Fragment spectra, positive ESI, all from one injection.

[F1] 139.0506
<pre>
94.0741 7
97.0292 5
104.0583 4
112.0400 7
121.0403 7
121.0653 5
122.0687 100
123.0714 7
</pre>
Composition C6H7N2O2+; not identified further. A better scan would help confirm this. Some main peaks are unassigned, so the spectrum may be mixed. RT = 0.9 min

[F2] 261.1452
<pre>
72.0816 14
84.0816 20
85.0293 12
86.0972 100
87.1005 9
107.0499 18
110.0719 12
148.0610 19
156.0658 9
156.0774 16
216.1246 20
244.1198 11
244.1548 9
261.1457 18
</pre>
Likely Leu-Glu, CC(C)CC(N)C(=O)NC(CCC(=O)O)C(=O)O or a close isomer (C11H20N2O5, [M+H]+). RT = 0.9 min.
Ranked candidates for C11H20N2O5 [M+H]+: 0.15 Leu-Glu, CC(C)CC(N)C(=O)NC(CCC(=O)O)C(=O)O; 0.04 Isoleucylglutamate, CCC(C)C(N)C(=O)NC(CCC(=O)O)C(=O)O; 0.81 none of these
Peaks: m/z 261.1457 precursor; m/z 244.1198 C11H18NO5+ (NH3 lost); m/z 216.1246 C10H18NO4+ (CH3NO lost); m/z 156.0658 C7H10NO3+ (C4H11NO2 lost); m/z 148.0610 C5H10NO4+ (C6H11NO lost); m/z 107.0499 C7H7O+ (C4H14N2O4 lost); m/z 86.0972 C5H12N+ (C6H9NO5 lost); m/z 85.0293 C4H5O2+ (C7H16N2O3 lost); m/z 84.0816 C5H10N+ (C6H11NO5 lost); m/z 72.0816 C4H10N+ (C7H11NO5 lost)

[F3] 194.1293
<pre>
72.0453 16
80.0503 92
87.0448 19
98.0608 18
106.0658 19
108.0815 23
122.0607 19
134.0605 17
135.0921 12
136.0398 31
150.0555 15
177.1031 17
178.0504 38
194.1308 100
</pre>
Best ion formula, uncertain: C10H16N3O+. RT = 1.0 min.
Peaks: m/z 194.1308 precursor; m/z 177.1031 C10H13N2O+ (NH3 lost); m/z 135.0921 C8H11N2+ (C2H5NO lost); m/z 134.0605 C8H8NO+ (C2H8N2 lost); m/z 122.0607 C7H8NO+ (C3H8N2 lost); m/z 108.0815 C7H10N+ (C3H6N2O lost); m/z 106.0658 C7H8N+ (C3H8N2O lost); m/z 98.0608 C5H8NO+ (C5H8N2 lost); m/z 80.0503 C5H6N+ (C5H10N2O lost); m/z 72.0453 C3H6NO+ (C7H10N2 lost)

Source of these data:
Sample origin: Cyrtopodium glutiniferum
Acquired on: Q Exactive Plus
Preparation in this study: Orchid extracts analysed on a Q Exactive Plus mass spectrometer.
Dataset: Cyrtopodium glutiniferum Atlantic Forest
